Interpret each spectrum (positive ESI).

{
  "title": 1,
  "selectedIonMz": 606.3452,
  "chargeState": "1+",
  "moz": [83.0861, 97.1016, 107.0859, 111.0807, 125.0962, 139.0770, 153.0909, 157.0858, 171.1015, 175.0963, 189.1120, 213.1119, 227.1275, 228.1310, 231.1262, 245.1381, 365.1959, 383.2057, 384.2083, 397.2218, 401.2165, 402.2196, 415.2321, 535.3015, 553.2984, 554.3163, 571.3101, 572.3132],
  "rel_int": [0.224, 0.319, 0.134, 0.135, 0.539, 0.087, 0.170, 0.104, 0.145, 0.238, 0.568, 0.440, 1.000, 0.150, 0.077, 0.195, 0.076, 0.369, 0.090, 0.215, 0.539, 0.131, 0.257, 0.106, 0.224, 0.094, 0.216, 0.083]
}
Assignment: Ion formula probably C29H52NO12+. RT 4.8 min.
Annotated peaks: 83.0861 C6H11+ | 97.1016 C7H13+ | 107.0859 C8H11+ | 111.0807 C7H11O+ | 153.0909 C9H13O2+ | 157.0858 C8H13O3+ | 171.1015 C9H15O3+ | 175.0963 C8H15O4+ | 189.1120 C9H17O4+ | 213.1119 C11H17O4+ | 227.1275 C12H19O4+ | 245.1381 C12H21O5+ | 383.2057 C20H31O7+ | 397.2218 C21H33O7+ | 401.2165 C20H33O8+ | 415.2321 C21H35O8+ (C8H17NO4 lost) | 554.3163 C25H48NO12+ (C4H4 lost) | 571.3101 C29H47O11+ (H2O + NH3 lost)

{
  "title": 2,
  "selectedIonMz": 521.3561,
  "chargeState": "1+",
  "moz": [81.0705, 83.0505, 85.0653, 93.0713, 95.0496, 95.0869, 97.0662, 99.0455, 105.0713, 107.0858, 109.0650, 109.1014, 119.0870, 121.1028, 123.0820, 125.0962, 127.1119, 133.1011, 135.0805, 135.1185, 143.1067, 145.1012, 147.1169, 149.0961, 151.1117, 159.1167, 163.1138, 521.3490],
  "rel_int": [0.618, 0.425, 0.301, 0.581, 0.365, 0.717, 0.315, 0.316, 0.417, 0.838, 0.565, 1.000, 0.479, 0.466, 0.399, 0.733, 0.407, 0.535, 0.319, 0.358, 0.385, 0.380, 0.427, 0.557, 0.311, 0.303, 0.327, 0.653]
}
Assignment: Low-mass fragments fit 159.1167 C12H15+, 151.1117 C10H15O+, 149.0961 C10H13O+, 147.1169 C11H15+, 145.1012 C11H13+, 143.1067 C8H15O2+, 135.0805 C9H11O+, 133.1011 C10H13+, 127.1119 C8H15O+, 109.1014 C8H13+, 109.0650 C7H9O+, 107.0858 C8H11+, 95.0496 C6H7O+, 85.0653 C5H9O+, 81.0705 C6H9+. No confident formula. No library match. RT 4.9 min.

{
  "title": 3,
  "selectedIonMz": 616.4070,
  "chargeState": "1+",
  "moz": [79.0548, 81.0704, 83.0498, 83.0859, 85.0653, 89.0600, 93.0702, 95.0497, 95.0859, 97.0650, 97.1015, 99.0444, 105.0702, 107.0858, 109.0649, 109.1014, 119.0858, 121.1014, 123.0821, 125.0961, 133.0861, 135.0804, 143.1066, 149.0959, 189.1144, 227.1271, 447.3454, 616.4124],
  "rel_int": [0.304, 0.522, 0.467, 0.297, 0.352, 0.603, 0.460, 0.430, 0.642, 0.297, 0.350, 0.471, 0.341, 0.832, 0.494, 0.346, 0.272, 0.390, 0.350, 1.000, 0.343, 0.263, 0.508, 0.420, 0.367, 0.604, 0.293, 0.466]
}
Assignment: Low-mass fragments fit 149.0959 C10H13O+, 143.1066 C8H15O2+, 135.0804 C9H11O+, 133.0861 C6H13O3+, 119.0858 C9H11+, 109.1014 C8H13+, 109.0649 C7H9O+, 107.0858 C8H11+, 105.0702 C8H9+, 99.0444 C5H7O2+, 97.1015 C7H13+, 97.0650 C6H9O+, 95.0859 C7H11+, 95.0497 C6H7O+, 93.0702 C7H9+, 89.0600 C4H9O2+, 85.0653 C5H9O+, 83.0859 C6H11+, 83.0498 C5H7O+, 81.0704 C6H9+, 79.0548 C6H7+. Candidate ion formulas, none certain: C32H58NO10+ (score 0.26, explains 96%). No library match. RT 5.1 min.

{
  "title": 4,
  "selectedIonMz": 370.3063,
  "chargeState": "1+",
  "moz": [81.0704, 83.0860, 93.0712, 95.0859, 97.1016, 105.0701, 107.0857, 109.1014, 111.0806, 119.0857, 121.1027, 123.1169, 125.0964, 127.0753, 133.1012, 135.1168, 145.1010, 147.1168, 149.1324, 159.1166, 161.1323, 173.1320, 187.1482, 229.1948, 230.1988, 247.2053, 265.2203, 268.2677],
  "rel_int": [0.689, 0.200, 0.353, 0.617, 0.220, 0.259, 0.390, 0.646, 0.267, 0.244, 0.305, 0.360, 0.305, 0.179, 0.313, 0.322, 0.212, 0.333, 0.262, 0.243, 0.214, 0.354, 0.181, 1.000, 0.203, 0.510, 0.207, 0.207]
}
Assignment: Ion formula probably C23H41NNaO+. This ion alone may not settle the call. RT 4.7 min.
Annotated peaks: 81.0704 C6H9+ | 83.0860 C6H11+ | 95.0859 C7H11+ | 97.1016 C7H13+ | 105.0701 C8H9+ | 107.0857 C8H11+ | 109.1014 C8H13+ | 111.0806 C7H11O+ | 119.0857 C9H11+ | 123.1169 C9H15+ | 133.1012 C10H13+ | 135.1168 C10H15+ | 145.1010 C11H13+ | 147.1168 C11H15+ | 149.1324 C11H17+ | 159.1166 C12H15+ | 161.1323 C12H17+ | 173.1320 C13H17+ (C10H24NNaO lost) | 187.1482 C14H19+ (C9H22NNaO lost) | 229.1948 C17H25+ (C6H16NNaO lost) | 247.2053 C17H27O+ (C6H14NNa lost)

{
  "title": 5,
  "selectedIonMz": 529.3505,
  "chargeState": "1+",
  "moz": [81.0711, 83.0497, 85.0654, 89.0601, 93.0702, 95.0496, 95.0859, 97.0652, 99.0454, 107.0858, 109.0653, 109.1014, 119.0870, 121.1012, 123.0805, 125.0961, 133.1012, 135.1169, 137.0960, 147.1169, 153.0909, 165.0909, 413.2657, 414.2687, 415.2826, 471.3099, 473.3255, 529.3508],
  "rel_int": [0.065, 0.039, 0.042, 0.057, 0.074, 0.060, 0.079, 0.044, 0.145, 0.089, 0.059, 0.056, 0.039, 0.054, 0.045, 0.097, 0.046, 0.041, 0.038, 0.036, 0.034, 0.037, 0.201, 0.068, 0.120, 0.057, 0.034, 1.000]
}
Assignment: Low-mass fragments fit 147.1169 C11H15+, 137.0960 C9H13O+, 135.1169 C10H15+, 133.1012 C10H13+, 109.1014 C8H13+, 109.0653 C7H9O+, 107.0858 C8H11+, 97.0652 C6H9O+, 95.0859 C7H11+, 95.0496 C6H7O+, 93.0702 C7H9+, 89.0601 C4H9O2+, 85.0654 C5H9O+, 83.0497 C5H7O+. No confident formula. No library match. RT 5.1 min.

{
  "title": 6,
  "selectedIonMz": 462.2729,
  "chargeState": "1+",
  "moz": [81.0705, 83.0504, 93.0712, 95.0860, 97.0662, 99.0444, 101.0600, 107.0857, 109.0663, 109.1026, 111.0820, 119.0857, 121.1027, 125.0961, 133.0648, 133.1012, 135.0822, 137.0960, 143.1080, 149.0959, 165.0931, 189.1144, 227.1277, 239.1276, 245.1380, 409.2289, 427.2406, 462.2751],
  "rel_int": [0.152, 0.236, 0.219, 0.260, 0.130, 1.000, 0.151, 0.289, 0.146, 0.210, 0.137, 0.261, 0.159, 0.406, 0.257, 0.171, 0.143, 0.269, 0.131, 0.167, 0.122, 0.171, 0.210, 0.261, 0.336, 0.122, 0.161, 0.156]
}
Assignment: Low-mass fragments fit 149.0959 C10H13O+, 137.0960 C9H13O+, 133.1012 C10H13+, 119.0857 C9H11+, 107.0857 C8H11+, 101.0600 C5H9O2+, 99.0444 C5H7O2+, 95.0860 C7H11+, 81.0705 C6H9+. No confident formula. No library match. RT 4.2 min.

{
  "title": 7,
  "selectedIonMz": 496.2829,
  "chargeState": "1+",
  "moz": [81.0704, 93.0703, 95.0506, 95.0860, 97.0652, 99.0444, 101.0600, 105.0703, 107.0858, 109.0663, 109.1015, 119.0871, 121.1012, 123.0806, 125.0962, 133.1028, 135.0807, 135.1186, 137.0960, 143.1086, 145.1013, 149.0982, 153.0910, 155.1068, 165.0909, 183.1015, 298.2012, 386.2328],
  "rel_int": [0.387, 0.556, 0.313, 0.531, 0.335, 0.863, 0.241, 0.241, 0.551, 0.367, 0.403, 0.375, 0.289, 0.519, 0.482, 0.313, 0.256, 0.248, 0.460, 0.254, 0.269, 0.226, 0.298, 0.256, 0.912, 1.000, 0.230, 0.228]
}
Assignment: Low-mass fragments fit 155.1068 C9H15O2+, 145.1013 C11H13+, 137.0960 C9H13O+, 135.0807 C9H11O+, 109.1015 C8H13+, 107.0858 C8H11+, 105.0703 C8H9+, 101.0600 C5H9O2+, 99.0444 C5H7O2+, 97.0652 C6H9O+, 95.0860 C7H11+, 93.0703 C7H9+, 81.0704 C6H9+. No confident formula. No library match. RT 4.9 min.

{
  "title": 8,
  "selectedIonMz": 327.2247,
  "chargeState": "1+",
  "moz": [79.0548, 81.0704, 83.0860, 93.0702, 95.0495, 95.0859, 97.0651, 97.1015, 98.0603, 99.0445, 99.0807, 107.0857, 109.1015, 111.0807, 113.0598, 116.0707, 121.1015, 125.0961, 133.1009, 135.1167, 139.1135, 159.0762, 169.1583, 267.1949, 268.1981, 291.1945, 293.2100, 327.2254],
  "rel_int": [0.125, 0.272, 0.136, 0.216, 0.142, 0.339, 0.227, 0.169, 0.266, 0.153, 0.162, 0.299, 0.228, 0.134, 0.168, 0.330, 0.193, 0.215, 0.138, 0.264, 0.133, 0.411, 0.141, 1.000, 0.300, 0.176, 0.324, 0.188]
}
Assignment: Low-mass fragments fit 116.0707 C5H10NO2+, 113.0598 C6H9O2+, 111.0807 C7H11O+, 109.1015 C8H13+, 107.0857 C8H11+, 99.0807 C6H11O+, 99.0445 C5H7O2+, 98.0603 C5H8NO+, 97.1015 C7H13+, 97.0651 C6H9O+, 95.0859 C7H11+, 95.0495 C6H7O+, 93.0702 C7H9+, 83.0860 C6H11+, 81.0704 C6H9+, 79.0548 C6H7+. No confident formula. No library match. RT 4.2 min.

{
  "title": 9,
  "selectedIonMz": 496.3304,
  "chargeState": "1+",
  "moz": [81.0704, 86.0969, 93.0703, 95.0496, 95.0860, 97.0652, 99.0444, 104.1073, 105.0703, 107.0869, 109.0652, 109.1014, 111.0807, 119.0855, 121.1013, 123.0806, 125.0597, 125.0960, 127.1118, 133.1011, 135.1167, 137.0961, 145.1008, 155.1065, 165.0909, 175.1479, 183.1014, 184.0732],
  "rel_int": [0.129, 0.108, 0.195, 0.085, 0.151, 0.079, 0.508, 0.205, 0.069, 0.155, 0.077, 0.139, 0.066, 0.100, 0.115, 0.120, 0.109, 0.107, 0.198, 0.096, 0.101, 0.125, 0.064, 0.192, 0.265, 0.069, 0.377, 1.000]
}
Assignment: Low-mass fragments fit 155.1065 C9H15O2+, 145.1008 C11H13+, 137.0961 C9H13O+, 135.1167 C10H15+, 133.1011 C10H13+, 127.1118 C8H15O+, 125.0597 C7H9O2+, 119.0855 C9H11+, 111.0807 C7H11O+, 109.1014 C8H13+, 109.0652 C7H9O+, 105.0703 C8H9+, 104.1073 C5H14NO+, 99.0444 C5H7O2+, 97.0652 C6H9O+, 95.0860 C7H11+, 95.0496 C6H7O+, 93.0703 C7H9+, 86.0969 C5H12N+, 81.0704 C6H9+. Candidate ion formulas, none certain: C24H50NO7S+ (score 0.19, explains 96%). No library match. RT 5.2 min.

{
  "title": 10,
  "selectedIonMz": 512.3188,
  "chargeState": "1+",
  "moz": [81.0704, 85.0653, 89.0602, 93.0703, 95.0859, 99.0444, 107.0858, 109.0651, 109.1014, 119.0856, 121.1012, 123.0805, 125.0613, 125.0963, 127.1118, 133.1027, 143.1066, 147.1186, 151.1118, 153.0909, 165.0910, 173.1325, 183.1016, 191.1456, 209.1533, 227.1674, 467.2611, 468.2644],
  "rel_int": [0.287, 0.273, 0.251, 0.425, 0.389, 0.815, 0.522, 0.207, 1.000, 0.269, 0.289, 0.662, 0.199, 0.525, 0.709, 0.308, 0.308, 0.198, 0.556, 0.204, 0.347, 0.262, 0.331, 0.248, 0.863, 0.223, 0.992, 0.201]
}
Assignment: Mass differences fit C2H7N to 467.2611. Low-mass fragments fit 173.1325 C13H17+, 151.1118 C10H15O+, 143.1066 C8H15O2+, 127.1118 C8H15O+, 119.0856 C9H11+, 109.1014 C8H13+, 109.0651 C7H9O+, 107.0858 C8H11+, 99.0444 C5H7O2+, 95.0859 C7H11+, 93.0703 C7H9+, 89.0602 C4H9O2+, 85.0653 C5H9O+, 81.0704 C6H9+. No confident formula. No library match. RT 5.1 min.

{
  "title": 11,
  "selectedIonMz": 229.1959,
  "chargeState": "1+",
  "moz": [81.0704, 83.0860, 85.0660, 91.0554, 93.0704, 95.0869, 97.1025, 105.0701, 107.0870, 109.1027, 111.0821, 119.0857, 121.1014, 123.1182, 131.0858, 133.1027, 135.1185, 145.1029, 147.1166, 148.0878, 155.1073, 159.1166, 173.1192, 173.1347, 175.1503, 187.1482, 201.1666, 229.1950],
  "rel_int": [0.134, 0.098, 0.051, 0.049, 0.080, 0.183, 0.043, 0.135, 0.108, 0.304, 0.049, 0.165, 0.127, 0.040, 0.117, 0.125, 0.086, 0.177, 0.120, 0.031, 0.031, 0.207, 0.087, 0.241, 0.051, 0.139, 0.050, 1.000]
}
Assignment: Mass differences fit C3H6 to 187.1482. Low-mass fragments fit 159.1166 C12H15+, 147.1166 C11H15+, 131.0858 C10H11+, 119.0857 C9H11+, 105.0701 C8H9+, 93.0704 C7H9+, 83.0860 C6H11+, 81.0704 C6H9+. No confident formula. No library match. RT 4.6 min.

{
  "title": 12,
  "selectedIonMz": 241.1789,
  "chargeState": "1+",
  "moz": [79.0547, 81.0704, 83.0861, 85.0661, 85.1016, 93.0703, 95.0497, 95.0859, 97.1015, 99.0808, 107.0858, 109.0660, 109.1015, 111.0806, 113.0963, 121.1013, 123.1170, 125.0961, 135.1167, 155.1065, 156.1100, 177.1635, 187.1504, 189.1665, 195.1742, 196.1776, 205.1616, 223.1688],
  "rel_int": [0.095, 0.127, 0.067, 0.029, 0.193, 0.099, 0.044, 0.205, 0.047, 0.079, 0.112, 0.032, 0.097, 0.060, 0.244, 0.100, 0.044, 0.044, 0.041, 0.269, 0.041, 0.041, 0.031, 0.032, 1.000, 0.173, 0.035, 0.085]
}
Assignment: Ion C14H25O3+, likely [M+H]+ of C14H24O3; structure open. RT 4.9 min.
Annotated peaks: 79.0547 C6H7+ (C8H18O3 lost) | 81.0704 C6H9+ (C8H16O3 lost) | 83.0861 C6H11+ (C8H14O3 lost) | 85.1016 C6H13+ (C8H12O3 lost) | 93.0703 C7H9+ (C7H16O3 lost) | 95.0497 C6H7O+ (C8H18O2 lost) | 95.0859 C7H11+ (C7H14O3 lost) | 97.1015 C7H13+ (C7H12O3 lost) | 99.0808 C6H11O+ (C8H14O2 lost) | 107.0858 C8H11+ (C6H14O3 lost) | 109.1015 C8H13+ (C6H12O3 lost) | 111.0806 C7H11O+ (C7H14O2 lost) | 113.0963 C7H13O+ (C7H12O2 lost) | 123.1170 C9H15+ (C5H10O3 lost) | 135.1167 C10H15+ (C4H10O3 lost) | 155.1065 C9H15O2+ (C5H10O lost) | 177.1635 C13H21+ (CH2O2 + H2O lost) | 195.1742 C13H23O+ (CH2O2 lost) | 223.1688 C14H23O2+ (H2O lost)

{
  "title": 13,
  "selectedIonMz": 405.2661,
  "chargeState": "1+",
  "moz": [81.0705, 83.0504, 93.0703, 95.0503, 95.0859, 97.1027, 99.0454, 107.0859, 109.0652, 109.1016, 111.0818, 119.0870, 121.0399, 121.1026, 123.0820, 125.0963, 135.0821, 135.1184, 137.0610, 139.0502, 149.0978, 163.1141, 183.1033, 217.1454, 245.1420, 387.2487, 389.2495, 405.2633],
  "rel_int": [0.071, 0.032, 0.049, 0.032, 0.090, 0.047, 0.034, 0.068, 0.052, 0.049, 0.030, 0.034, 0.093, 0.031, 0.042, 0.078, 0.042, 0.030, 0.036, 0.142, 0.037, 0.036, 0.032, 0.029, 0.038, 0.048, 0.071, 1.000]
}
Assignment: Low-mass fragments fit 139.0502 C6H7N2O2+, 109.1016 C8H13+, 109.0652 C7H9O+, 107.0859 C8H11+, 95.0859 C7H11+, 93.0703 C7H9+, 81.0705 C6H9+. No confident formula. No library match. RT 4.3 min.

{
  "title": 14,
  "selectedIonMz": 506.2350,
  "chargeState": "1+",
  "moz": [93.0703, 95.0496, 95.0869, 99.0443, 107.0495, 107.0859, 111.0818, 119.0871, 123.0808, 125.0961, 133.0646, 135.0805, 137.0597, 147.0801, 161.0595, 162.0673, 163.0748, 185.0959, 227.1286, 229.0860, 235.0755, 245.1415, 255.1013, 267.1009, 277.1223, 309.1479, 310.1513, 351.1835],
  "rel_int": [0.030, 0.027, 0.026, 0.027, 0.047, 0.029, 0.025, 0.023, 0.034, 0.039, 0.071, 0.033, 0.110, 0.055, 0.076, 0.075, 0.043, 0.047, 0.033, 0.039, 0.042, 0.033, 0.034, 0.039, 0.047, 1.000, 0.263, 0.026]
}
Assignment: Candidate ion formulas, none certain: C21H36N3O11+ (score 0.19, explains 100%). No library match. RT 3.6 min.

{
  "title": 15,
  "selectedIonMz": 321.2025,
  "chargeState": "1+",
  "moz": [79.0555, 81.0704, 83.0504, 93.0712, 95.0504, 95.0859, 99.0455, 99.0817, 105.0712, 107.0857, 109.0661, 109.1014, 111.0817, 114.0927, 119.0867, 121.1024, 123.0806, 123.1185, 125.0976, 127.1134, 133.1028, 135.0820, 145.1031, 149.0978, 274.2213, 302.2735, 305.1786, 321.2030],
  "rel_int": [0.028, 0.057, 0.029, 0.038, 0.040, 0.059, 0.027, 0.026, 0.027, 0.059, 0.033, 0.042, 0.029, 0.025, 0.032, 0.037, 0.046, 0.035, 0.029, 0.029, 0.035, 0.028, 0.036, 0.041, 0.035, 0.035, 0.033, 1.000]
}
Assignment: Ion formula probably C14H29N2O6+. The call may need more than this one scan. RT 4.2 min.

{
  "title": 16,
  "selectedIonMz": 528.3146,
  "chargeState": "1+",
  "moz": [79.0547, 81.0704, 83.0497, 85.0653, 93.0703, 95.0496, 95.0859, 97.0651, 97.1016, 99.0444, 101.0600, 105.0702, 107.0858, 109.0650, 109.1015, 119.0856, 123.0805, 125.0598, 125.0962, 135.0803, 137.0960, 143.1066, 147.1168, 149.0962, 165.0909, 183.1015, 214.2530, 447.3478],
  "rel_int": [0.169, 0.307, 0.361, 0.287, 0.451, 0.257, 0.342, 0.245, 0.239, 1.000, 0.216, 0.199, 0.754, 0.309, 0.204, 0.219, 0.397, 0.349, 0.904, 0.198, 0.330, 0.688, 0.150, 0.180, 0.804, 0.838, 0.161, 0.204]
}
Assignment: Low-mass fragments fit 149.0962 C10H13O+, 147.1168 C11H15+, 143.1066 C8H15O2+, 137.0960 C9H13O+, 135.0803 C9H11O+, 125.0598 C7H9O2+, 119.0856 C9H11+, 109.1015 C8H13+, 109.0650 C7H9O+, 107.0858 C8H11+, 105.0702 C8H9+, 101.0600 C5H9O2+, 99.0444 C5H7O2+, 97.1016 C7H13+, 97.0651 C6H9O+, 95.0859 C7H11+, 95.0496 C6H7O+, 93.0703 C7H9+, 85.0653 C5H9O+, 83.0497 C5H7O+, 81.0704 C6H9+, 79.0547 C6H7+. Candidate ion formulas, none certain: C31H46NO4S+ (score 0.27, explains 100%); C27H46NO9+ (score 0.11, explains 100%). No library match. RT 5.0 min.

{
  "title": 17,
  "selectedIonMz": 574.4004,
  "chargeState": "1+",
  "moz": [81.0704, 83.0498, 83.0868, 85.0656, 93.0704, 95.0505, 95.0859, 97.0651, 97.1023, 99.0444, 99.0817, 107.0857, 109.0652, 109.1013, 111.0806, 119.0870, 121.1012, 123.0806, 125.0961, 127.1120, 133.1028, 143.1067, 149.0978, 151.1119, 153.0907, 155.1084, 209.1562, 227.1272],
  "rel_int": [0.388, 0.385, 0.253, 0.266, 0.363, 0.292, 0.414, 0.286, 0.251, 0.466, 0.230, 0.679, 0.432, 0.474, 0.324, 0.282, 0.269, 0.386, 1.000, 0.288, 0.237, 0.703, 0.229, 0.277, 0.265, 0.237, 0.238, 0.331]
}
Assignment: Low-mass fragments fit 151.1119 C10H15O+, 143.1067 C8H15O2+, 127.1120 C8H15O+, 111.0806 C7H11O+, 109.1013 C8H13+, 109.0652 C7H9O+, 107.0857 C8H11+, 99.0444 C5H7O2+, 97.0651 C6H9O+, 95.0859 C7H11+, 93.0704 C7H9+, 83.0498 C5H7O+, 81.0704 C6H9+. No confident formula. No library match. RT 4.4 min.

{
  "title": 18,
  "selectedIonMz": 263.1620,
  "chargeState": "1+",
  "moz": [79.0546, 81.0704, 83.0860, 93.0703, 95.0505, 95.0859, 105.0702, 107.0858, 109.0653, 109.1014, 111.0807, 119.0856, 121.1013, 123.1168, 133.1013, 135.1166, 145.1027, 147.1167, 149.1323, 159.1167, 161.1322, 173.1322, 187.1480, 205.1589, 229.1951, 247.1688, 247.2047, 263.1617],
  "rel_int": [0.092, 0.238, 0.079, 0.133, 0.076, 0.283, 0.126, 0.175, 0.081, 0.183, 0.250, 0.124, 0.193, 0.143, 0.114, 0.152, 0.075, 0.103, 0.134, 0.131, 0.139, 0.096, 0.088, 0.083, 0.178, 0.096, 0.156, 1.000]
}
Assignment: Ion formula probably C14H24NaO3+. The call may need more than this one scan. RT 5.0 min.
Annotated peaks: 79.0546 C6H7+ (C8H17NaO3 lost) | 81.0704 C6H9+ (C8H15NaO3 lost) | 83.0860 C6H11+ (C8H13NaO3 lost) | 93.0703 C7H9+ (C7H15NaO3 lost) | 95.0859 C7H11+ (C7H13NaO3 lost) | 105.0702 C8H9+ (C6H15NaO3 lost) | 107.0858 C8H11+ (C6H13NaO3 lost) | 109.0653 C7H9O+ (C7H15NaO2 lost) | 109.1014 C8H13+ (C6H11NaO3 lost) | 111.0807 C7H11O+ (C7H13NaO2 lost) | 119.0856 C9H11+ (C5H13NaO3 lost) | 123.1168 C9H15+ (C5H9NaO3 lost) | 133.1013 C10H13+ (C4H11NaO3 lost) | 135.1166 C10H15+ (C4H9NaO3 lost) | 147.1167 C11H15+ (C3H9NaO3 lost) | 149.1323 C11H17+ (C3H7NaO3 lost) | 159.1167 C12H15+ (C2H9NaO3 lost) | 161.1322 C12H17+ (C2H7NaO3 lost) | 173.1322 C13H17+ (CH7NaO3 lost) | 187.1480 C14H19+ (H5NaO3 lost) | 205.1589 C14H21O+ (H3NaO2 lost) | 263.1617 C14H24NaO3+ (precursor)

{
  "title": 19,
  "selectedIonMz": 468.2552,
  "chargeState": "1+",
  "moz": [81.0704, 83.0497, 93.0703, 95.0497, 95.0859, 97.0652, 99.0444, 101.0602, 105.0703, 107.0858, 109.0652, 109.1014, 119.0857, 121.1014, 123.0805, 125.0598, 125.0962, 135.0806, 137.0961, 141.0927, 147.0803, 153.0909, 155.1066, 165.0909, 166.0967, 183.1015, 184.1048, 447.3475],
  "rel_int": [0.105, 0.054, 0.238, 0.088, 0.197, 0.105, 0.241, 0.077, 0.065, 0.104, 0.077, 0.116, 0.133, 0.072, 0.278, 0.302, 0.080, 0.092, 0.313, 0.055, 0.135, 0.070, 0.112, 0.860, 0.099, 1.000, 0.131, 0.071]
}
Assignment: Low-mass fragments fit 155.1066 C9H15O2+, 137.0961 C9H13O+, 135.0806 C9H11O+, 125.0598 C7H9O2+, 119.0857 C9H11+, 109.1014 C8H13+, 109.0652 C7H9O+, 107.0858 C8H11+, 105.0703 C8H9+, 101.0602 C5H9O2+, 99.0444 C5H7O2+, 97.0652 C6H9O+, 95.0859 C7H11+, 95.0497 C6H7O+, 93.0703 C7H9+, 83.0497 C5H7O+, 81.0704 C6H9+. Candidate ion formulas, none certain: C19H38N3O10+ (score 0.14, explains 92%). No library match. RT 4.9 min.

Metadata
Listed for the study as a whole: Homo sapiens, environmental samples
Mass spectrometer: Orbitrap (Q-Exactive)
Study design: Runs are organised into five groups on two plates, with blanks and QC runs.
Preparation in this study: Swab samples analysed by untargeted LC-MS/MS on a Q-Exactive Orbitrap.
Material: swab
